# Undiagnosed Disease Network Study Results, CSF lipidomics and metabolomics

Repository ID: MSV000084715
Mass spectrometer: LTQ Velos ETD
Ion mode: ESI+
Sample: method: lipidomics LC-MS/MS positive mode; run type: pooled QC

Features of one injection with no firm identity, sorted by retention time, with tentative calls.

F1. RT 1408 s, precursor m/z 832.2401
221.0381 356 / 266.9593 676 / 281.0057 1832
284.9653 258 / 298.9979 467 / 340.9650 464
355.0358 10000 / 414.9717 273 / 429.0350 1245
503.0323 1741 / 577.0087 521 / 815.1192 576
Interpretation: Reads as siloxane background ion. A better scan would help confirm this.

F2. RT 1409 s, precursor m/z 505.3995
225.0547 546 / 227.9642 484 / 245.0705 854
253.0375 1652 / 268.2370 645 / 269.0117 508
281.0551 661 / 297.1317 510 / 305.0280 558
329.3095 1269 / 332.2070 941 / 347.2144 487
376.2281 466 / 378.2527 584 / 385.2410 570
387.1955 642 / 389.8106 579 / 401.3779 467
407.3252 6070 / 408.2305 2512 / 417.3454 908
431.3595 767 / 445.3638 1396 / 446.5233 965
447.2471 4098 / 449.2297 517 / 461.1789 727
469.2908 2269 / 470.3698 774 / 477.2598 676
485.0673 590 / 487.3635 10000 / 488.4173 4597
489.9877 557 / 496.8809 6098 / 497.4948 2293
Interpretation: Tentative composition C30H53N2O4+.

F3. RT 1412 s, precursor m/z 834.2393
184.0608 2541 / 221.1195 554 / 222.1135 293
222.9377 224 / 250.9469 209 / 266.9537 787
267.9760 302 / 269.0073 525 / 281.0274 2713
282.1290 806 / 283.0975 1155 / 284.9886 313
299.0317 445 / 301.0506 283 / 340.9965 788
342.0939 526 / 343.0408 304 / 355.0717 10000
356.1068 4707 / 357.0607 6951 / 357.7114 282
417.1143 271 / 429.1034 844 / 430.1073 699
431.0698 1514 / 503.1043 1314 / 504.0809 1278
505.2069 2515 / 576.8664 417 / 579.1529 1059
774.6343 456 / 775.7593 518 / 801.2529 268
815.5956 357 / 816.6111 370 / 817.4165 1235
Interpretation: Reads as siloxane background ion. A better scan would help confirm this.

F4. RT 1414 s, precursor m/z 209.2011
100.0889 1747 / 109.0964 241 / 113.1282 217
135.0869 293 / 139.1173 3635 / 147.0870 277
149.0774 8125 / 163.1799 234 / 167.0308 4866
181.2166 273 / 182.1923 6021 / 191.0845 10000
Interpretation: The ion is C13H25N2+. A better scan would help confirm this. Much of the strong signal is not assigned to this ion.

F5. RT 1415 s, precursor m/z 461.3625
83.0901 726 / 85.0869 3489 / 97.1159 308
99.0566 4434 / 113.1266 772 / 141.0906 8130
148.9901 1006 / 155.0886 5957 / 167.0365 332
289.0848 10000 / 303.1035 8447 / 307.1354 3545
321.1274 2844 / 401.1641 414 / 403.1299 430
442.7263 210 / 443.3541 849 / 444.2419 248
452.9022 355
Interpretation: The ion is C29H49O4+. A better scan would help confirm this. Much of the strong signal is not assigned to this ion.

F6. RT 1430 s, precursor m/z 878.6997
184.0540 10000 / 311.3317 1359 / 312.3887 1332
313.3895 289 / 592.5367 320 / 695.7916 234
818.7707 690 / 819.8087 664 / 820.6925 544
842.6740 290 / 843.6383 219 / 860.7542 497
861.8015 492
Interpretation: Tentative composition C52H97NO7P+. A better scan would help confirm this.

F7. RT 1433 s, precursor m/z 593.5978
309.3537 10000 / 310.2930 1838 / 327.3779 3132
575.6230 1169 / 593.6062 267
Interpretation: Tentative composition C38H77N2O2+. A better scan would help confirm this.

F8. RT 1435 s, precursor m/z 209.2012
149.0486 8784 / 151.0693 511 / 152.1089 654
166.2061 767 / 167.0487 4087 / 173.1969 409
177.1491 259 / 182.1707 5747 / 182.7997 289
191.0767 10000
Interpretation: The ion is C13H25N2+. A better scan would help confirm this. Much of the strong signal is not assigned to this ion.

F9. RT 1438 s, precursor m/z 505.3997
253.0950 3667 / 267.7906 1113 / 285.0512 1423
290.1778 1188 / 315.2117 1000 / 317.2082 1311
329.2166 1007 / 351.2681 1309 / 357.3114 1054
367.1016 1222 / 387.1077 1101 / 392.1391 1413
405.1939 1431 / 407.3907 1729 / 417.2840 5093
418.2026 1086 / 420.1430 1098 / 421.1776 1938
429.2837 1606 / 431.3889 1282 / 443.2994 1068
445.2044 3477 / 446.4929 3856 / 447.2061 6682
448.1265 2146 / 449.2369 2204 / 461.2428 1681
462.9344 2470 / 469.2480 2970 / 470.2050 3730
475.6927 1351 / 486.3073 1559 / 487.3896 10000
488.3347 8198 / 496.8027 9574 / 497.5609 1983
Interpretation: Tentative composition C30H53N2O4+.

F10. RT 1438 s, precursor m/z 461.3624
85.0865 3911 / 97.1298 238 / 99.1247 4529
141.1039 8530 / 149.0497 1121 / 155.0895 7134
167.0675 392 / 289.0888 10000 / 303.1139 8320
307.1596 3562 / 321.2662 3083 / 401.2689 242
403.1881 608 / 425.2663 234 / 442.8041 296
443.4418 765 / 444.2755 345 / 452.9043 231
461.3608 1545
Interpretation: The ion is C29H49O4+. A better scan would help confirm this. Much of the strong signal is not assigned to this ion.

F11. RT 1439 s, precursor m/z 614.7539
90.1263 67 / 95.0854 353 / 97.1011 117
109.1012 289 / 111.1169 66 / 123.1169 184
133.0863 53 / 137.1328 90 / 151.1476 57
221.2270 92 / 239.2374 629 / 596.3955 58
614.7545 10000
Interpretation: By mass alone: 151.1476 C11H19+, 137.1328 C10H17+, 133.0863 C6H13O3+, 123.1169 C9H15+, 111.1169 C8H15+, 109.1012 C8H13+, 97.1011 C7H13+, 95.0854 C7H11+. No formula scored well. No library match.

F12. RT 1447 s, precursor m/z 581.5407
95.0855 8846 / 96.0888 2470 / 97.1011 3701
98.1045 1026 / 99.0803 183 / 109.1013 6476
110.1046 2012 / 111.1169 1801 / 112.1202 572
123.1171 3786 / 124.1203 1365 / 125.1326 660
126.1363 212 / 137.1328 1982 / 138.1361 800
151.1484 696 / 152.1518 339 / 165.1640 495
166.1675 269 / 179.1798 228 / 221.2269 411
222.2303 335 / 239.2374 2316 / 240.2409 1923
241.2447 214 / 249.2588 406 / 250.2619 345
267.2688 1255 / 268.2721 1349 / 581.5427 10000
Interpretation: By mass alone: 165.1640 C12H21+, 151.1484 C11H19+, 137.1328 C10H17+, 125.1326 C9H17+, 123.1171 C9H15+, 111.1169 C8H15+, 109.1013 C8H13+, 97.1011 C7H13+, 95.0855 C7H11+. Tentative formulas, best first: C39H69N2O+ (score 0.15, explains 65%). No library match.

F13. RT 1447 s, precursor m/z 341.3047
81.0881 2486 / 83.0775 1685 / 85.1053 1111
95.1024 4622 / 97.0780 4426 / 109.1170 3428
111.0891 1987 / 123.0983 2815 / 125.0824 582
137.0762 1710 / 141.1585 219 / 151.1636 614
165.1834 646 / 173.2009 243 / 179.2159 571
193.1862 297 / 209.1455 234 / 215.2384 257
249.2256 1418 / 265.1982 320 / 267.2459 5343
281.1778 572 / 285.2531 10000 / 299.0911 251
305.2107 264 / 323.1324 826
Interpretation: Tentative composition C21H41O3+. A better scan would help confirm this.

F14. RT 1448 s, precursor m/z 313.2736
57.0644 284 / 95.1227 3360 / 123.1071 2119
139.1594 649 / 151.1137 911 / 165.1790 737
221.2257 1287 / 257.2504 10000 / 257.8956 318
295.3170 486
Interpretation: Tentative composition C19H37O3+.

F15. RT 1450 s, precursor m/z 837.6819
146.9821 1124 (C2H5NaO4P+) / 614.6243 264 / 632.6353 238
654.6172 10000 / 778.6105 3511 (C44H86NNaO6P+) / 837.6823 271 (C47H95N2NaO6P+ (precursor))
Interpretation: Probably SM 42:1;O2, C47H95N2O6P, as [M+Na]+.

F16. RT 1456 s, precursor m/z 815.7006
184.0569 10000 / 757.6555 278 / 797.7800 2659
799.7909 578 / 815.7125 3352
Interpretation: Tentative composition C47H96N2O6P+. A better scan would help confirm this. Much of the strong signal is not assigned to this ion.
